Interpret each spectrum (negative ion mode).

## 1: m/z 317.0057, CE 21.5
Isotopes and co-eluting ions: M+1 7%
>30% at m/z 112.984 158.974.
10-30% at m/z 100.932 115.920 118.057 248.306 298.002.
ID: Likely inorganic or metal-containing ion. Confidence 0.80. RT 1802 s.

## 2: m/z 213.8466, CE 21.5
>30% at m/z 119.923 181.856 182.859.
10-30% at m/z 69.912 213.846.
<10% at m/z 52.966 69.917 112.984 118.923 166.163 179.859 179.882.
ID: Likely inorganic or metal-containing ion. Confidence 0.80. The spectrum may be mixed. RT 1802 s.

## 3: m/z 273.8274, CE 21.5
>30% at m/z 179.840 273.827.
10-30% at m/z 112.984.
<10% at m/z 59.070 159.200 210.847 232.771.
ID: Likely inorganic or metal-containing ion. Confidence 0.65. RT 1802 s.

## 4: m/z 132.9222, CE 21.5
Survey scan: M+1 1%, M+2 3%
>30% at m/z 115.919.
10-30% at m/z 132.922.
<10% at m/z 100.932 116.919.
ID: Likely inorganic or metal-containing ion. This scan alone may not settle the call. Confidence 0.78. RT 1803 s.

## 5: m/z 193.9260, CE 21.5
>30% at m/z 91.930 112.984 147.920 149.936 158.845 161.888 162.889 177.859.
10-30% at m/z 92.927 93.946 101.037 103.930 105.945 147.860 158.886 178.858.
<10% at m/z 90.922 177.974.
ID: Likely inorganic or metal-containing ion. Confidence 0.80. The spectrum may be mixed. RT 1803 s.

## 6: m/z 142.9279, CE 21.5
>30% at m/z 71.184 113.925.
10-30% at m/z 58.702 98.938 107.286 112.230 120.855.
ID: Likely inorganic or metal-containing ion. This scan alone may not settle the call. Confidence 0.78. The spectrum may be mixed. RT 1803 s.

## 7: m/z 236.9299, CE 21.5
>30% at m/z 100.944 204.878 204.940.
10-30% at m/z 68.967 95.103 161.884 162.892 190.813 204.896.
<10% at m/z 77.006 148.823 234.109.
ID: Likely inorganic or metal-containing ion. Confidence 0.80. RT 1803 s.

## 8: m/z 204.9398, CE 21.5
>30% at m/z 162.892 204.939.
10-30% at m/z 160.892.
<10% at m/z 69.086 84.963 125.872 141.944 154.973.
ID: Likely inorganic or metal-containing ion. Confidence 0.80. RT 1803 s.

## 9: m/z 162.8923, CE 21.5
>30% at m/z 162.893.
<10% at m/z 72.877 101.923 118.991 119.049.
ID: Likely inorganic or metal-containing ion. This scan alone may not settle the call. Confidence 0.78. The spectrum may be mixed. RT 1804 s.

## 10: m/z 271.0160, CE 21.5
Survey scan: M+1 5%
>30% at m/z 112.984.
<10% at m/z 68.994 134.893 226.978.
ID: Likely inorganic or metal-containing ion. Confidence 0.80. RT 1804 s.

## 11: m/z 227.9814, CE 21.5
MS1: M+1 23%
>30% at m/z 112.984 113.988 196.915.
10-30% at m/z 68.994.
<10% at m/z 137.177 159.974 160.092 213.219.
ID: Likely inorganic or metal-containing ion. Confidence 0.80. RT 1805 s.

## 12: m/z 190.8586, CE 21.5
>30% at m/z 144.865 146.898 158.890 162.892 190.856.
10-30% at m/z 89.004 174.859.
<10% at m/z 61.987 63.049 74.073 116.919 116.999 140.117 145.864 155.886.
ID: Likely inorganic or metal-containing ion. Confidence 0.80. The spectrum may be mixed. RT 1805 s.

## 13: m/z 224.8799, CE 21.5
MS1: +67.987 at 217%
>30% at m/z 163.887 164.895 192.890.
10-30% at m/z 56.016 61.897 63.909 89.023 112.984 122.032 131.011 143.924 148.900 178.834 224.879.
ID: Likely inorganic or metal-containing ion. Confidence 0.80. RT 1805 s.

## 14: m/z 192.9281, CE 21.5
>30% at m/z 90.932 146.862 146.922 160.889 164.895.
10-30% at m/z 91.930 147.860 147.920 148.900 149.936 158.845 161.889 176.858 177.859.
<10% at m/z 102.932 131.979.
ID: Likely inorganic or metal-containing ion. Confidence 0.80. The spectrum may be mixed. RT 1806 s.

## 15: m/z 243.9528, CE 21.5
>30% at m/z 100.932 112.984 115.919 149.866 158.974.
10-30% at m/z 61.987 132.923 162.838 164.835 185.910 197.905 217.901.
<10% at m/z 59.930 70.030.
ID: Likely inorganic or metal-containing ion. Confidence 0.80. The spectrum may be mixed. RT 1807 s.

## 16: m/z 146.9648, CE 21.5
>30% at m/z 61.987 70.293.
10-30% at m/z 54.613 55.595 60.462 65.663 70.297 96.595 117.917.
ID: Likely inorganic or metal-containing ion. This scan alone may not settle the call. Confidence 0.78. RT 1808 s.

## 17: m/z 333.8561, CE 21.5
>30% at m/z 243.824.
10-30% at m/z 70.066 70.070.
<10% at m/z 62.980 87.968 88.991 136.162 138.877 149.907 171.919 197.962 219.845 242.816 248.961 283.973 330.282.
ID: Likely inorganic or metal-containing ion. Confidence 0.80. RT 1808 s.

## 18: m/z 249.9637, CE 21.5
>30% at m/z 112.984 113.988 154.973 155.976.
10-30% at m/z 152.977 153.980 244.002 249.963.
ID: Likely inorganic or metal-containing ion. Confidence 0.80. RT 1808 s.

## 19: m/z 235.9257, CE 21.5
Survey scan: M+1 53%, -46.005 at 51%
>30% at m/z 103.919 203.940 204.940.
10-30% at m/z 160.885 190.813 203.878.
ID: Likely inorganic or metal-containing ion. Confidence 0.80. RT 1808 s.

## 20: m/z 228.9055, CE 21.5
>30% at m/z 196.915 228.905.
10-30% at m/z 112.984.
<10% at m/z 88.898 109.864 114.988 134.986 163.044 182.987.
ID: Likely inorganic or metal-containing ion. Confidence 0.80. RT 1809 s.

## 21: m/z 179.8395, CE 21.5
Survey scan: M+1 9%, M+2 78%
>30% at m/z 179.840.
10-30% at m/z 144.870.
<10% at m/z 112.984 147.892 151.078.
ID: Likely inorganic or metal-containing ion. Confidence 0.80. RT 1810 s.

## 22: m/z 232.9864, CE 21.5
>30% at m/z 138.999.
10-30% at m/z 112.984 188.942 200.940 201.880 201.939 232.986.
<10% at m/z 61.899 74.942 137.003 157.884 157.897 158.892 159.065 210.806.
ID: Likely inorganic or metal-containing ion. Confidence 0.80. The spectrum may be mixed. RT 1810 s.

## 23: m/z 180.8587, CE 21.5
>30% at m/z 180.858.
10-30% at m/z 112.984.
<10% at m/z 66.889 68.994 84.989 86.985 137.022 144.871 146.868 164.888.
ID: Likely inorganic or metal-containing ion. Confidence 0.80. The spectrum may be mixed. RT 1811 s.

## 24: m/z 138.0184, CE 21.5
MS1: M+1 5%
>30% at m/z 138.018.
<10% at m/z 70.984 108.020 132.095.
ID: Likely inorganic or metal-containing ion. This scan alone may not settle the call. Confidence 0.78. RT 1811 s.

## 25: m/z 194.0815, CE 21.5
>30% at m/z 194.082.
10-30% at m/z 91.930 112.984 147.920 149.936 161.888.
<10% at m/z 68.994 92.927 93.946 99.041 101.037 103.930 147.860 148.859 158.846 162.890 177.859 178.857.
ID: Likely inorganic or metal-containing ion. This scan alone may not settle the call. Confidence 0.78. The spectrum may be mixed. RT 1811 s.

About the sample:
Sample origin: Solanum lycopersicum
Instrument: Thermo Q Exactive Plus Orbitrap
Study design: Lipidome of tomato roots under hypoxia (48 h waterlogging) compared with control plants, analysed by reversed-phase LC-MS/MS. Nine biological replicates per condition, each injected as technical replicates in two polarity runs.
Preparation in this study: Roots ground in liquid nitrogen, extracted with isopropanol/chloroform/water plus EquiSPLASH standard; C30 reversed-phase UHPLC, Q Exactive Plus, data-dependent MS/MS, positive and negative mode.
Treatment: hypoxia (48 h waterlogging)
Material: roots
Extract: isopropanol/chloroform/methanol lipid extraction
Strain: Moneymaker
Method: C30 reversed phase, negative mode
Study: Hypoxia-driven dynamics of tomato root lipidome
